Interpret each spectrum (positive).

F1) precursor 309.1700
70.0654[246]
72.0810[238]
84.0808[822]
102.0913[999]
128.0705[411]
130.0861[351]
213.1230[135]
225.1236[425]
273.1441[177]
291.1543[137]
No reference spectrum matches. Formula: undetermined. Low-mass fragments fit 130.0861 C6H12NO2+, 128.0705 C6H10NO2+, 102.0913 C5H12NO+, 84.0808 C5H10N+, 72.0810 C4H10N+, 70.0654 C4H8N+. Retention time: 24 s.

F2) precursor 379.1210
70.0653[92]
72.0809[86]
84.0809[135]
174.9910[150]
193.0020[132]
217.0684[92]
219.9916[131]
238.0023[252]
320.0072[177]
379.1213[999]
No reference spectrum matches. Formula: undetermined. Losses from the precursor: C6H10O5 to 217.0684. Low-mass fragments fit 84.0809 C5H10N+, 72.0809 C4H10N+, 70.0653 C4H8N+. Retention time: 24 s.

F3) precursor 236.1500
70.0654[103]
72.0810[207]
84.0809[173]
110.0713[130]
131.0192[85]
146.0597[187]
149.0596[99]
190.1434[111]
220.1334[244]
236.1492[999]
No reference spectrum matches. Formula: undetermined. Low-mass fragments fit 110.0713 C5H8N3+, 84.0809 C5H10N+, 72.0810 C4H10N+, 70.0654 C4H8N+. Retention time: 24 s.

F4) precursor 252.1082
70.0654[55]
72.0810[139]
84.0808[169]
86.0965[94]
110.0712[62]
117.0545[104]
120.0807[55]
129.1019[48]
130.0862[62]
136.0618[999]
Tentatively Deoxyadenosine, Nc1ncnc2c1ncn2C1CC(O)C(CO)O1 (C10H13N5O3, [M+H]+). Retention time: 24 s.
Ranked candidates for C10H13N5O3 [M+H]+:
- Deoxyadenosine, Nc1ncnc2c1ncn2C1CC(O)C(CO)O1 (51%)
- 5'-deoxyadenosine, CC1OC(n2cnc3c(N)ncnc32)C(O)C1O (5%)
- other (44%)
Peaks:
- 136.0618: C5H6N5+
- 130.0862: C6H12NO2+
- 120.0807: C8H10N+
- 117.0545: C5H9O3+
- 110.0712: C5H8N3+
- 84.0808: C5H10N+
- 72.0810: C4H10N+
- 70.0654: C4H8N+

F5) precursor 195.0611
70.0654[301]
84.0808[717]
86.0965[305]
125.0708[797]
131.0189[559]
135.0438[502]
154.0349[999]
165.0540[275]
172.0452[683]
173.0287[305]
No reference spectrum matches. Formula: undetermined. Low-mass fragments fit 125.0708 C6H9N2O+. Retention time: 24 s.

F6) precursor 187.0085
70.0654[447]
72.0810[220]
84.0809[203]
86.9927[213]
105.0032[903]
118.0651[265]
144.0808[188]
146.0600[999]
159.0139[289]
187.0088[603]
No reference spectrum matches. Formula: undetermined. Losses from the precursor: CO to 159.0139. Retention time: 24 s.

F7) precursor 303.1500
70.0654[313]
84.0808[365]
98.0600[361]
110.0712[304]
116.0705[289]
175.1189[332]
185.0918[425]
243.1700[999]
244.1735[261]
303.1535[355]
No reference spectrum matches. Formula: undetermined. Low-mass fragments fit 116.0705 C5H10NO2+, 110.0712 C5H8N3+, 98.0600 C5H8NO+, 84.0808 C5H10N+, 70.0654 C4H8N+. Retention time: 25 s.

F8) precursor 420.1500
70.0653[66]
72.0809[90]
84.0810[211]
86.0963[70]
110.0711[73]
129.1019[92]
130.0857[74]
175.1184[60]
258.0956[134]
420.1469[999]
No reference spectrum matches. Formula: undetermined. Low-mass fragments fit 129.1019 C6H13N2O+, 110.0711 C5H8N3+, 86.0963 C5H12N+, 84.0810 C5H10N+, 72.0809 C4H10N+, 70.0653 C4H8N+. Retention time: 25 s.

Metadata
Species: Homo sapiens
Instrument: Q Exactive
Study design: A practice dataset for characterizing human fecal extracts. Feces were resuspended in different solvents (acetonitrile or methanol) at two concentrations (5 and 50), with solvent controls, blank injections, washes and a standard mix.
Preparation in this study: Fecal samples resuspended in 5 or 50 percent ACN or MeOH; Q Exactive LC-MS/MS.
Extract: 50% acetonitrile
Material: feces
Title: Fecal characterization test dataset
Keywords: feces
MassIVE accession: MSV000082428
